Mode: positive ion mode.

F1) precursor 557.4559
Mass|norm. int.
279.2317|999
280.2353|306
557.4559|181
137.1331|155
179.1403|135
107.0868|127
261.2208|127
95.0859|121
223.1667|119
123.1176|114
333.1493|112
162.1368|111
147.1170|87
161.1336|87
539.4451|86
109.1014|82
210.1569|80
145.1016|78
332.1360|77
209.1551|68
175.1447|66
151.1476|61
Best ion formula, uncertain: C36H61O4+. Another ion of the same compound would help confirm this. (p = 0.53). Retention time: 7.5 min.
Peak assignments: m/z 95.0859 C7H11+; m/z 109.1014 C8H13+; m/z 123.1176 C9H15+; m/z 137.1331 C10H17+; m/z 145.1016 C11H13+; m/z 147.1170 C11H15+; m/z 151.1476 C11H19+; m/z 261.2208 C18H29O+; m/z 279.2317 C18H31O2+; m/z 539.4451 C36H59O3+; m/z 557.4559 C36H61O4+ (precursor)

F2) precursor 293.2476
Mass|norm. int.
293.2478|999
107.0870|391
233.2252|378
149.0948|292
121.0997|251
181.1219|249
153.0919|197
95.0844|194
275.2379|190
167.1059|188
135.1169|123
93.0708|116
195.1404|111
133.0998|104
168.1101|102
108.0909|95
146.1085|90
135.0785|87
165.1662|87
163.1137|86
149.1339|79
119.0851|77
Losses from the precursor: H2O to 275.2379, C2H4O2 to 233.2252. Fragments with one fitting formula: 153.0919 C9H13O2+, 135.1169 C10H15+, 119.0851 C9H11+, 93.0708 C7H9+. Retention time: 7.9 min.

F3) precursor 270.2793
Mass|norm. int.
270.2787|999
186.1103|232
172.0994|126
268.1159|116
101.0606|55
Best ion formula, uncertain: C17H36NO+. Possibly formed in the source. Retention time: 9.6 min.

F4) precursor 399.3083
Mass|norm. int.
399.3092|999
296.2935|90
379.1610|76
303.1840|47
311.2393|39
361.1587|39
Best ion formula, uncertain: C21H44NaO5+. Another ion of the same compound would help confirm this. Retention time: 7.3 min.

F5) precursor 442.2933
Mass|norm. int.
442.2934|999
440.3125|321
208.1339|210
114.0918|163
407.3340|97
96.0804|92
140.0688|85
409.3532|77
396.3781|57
Fragments with one fitting formula: 114.0918 C6H12NO+, 96.0804 C6H10N+. Retention time: 7.9 min.

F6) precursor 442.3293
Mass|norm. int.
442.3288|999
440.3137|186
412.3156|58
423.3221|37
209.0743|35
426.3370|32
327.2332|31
Ranked ion formulas (unconfirmed): C21H49NO6P+ (score 0.31, explains 73%). Retention time: 8.1 min.

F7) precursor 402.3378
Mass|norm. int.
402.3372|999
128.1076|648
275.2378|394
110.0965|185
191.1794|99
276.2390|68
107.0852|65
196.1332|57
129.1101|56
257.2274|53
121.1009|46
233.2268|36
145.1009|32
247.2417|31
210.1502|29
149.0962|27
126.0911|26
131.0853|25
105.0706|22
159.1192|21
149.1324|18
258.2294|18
Best ion formula, uncertain: C26H44NO2+. (p = 0.82). Retention time: 8.7 min.
Peak assignments: m/z 107.0852 C8H11+; m/z 110.0965 C7H12N+; m/z 121.1009 C9H13+; m/z 126.0911 C7H12NO+; m/z 128.1076 C7H14NO+; m/z 145.1009 C11H13+; m/z 149.0962 C10H13O+; m/z 191.1794 C14H23+; m/z 196.1332 C11H18NO2+; m/z 233.2268 C17H29+; m/z 247.2417 C18H31+; m/z 257.2274 C19H29+; m/z 275.2378 C19H31O+; m/z 402.3372 C26H44NO2+ (precursor)

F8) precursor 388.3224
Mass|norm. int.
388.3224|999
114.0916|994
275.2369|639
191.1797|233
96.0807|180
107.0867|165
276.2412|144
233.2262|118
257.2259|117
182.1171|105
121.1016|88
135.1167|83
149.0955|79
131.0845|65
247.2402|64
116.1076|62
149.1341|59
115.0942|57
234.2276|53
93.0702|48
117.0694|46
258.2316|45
Best ion formula, uncertain: C25H42NO2+. (p = 0.90). Retention time: 8.2 min.
Peak assignments: m/z 93.0702 C7H9+; m/z 96.0807 C6H10N+; m/z 114.0916 C6H12NO+; m/z 116.1076 C6H14NO+; m/z 117.0694 C9H9+; m/z 121.1016 C9H13+; m/z 131.0845 C10H11+; m/z 135.1167 C10H15+; m/z 149.0955 C10H13O+; m/z 182.1171 C10H16NO2+; m/z 191.1797 C14H23+; m/z 233.2262 C17H29+; m/z 247.2402 C18H31+; m/z 257.2259 C19H29+; m/z 275.2369 C19H31O+; m/z 388.3224 C25H42NO2+ (precursor)

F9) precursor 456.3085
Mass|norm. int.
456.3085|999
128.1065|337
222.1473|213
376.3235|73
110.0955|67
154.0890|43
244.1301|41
Best ion formula, uncertain: C26H43NNaO4+. Another ion of the same compound would help confirm this. (p = 0.83). Retention time: 8.3 min.
Peak assignments: m/z 110.0955 C7H12N+; m/z 128.1065 C7H14NO+; m/z 244.1301 C13H19NNaO2+; m/z 456.3085 C26H43NNaO4+ (precursor)

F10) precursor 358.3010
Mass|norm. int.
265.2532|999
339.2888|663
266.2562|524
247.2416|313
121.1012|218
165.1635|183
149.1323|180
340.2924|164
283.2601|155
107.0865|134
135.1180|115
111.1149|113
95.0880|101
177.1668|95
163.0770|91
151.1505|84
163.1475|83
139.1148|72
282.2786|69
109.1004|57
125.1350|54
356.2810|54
Fragments with one fitting formula: 149.1323 C11H17+, 121.1012 C9H13+, 109.1004 C8H13+, 107.0865 C8H11+. Retention time: 8.1 min.

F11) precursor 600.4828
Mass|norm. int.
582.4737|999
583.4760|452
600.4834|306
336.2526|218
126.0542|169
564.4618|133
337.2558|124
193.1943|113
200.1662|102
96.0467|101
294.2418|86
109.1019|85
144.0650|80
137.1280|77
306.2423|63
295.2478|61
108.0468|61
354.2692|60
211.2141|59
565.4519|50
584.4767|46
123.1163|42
Ion C34H66NO7+, likely [M+H]+ of C34H65NO7; structure open. (p = 0.84). Retention time: 9.6 min.
Peak assignments: m/z 109.1019 C8H13+; m/z 123.1163 C9H15+; m/z 126.0542 C6H8NO2+; m/z 144.0650 C6H10NO3+; m/z 193.1943 C14H25+; m/z 294.2418 C18H32NO2+; m/z 306.2423 C19H32NO2+; m/z 564.4618 C34H62NO5+; m/z 582.4737 C34H64NO6+; m/z 600.4834 C34H66NO7+ (precursor)
Possible structures for C34H65NO7 [M+H]+ (probability): CCCCCCCCCCCCCC(=O)NC1C(O)OC(CO)C(O)C1OC(=O)CCCCCCCCCCCCC, p=0.14; CCCCCCCCCCCCCC(=O)NC1C(O)OC(COC(=O)CCCCCCCCCCCCC)C(O)C1O (in silico), p=0.07; not listed, p=0.79

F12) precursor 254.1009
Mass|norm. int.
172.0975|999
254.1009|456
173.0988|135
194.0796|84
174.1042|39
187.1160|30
Best ion formula, uncertain: C10H17NNaO5+. A better scan would help confirm this. (p = 0.52). Retention time: 10.9 min.
Peak assignments: m/z 172.0975 C8H14NO3+; m/z 194.0796 C8H13NNaO3+; m/z 254.1009 C10H17NNaO5+ (precursor)
Possible structures for C10H17NO5 [M+Na]+ (probability): 2-[acetyl(2-acetyloxyethyl)amino]ethyl acetate, CC(=O)OCCN(CCOC(C)=O)C(C)=O, p=0.18; CC(=O)OC1CN2CCC(O)C2C(O)C1O, p=0.03; not listed, p=0.79

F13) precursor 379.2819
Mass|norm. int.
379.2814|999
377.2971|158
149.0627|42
Ion formula C21H40NaO4+; adduct and structure open. Another ion of the same compound would help confirm this. Retention time: 8.0 min.

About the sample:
Sample origin: Cyanobacteria
Instrument: maXis
Title: Cyanobacteria Plate 32 33 34
Keywords: cyanobacterial extracts
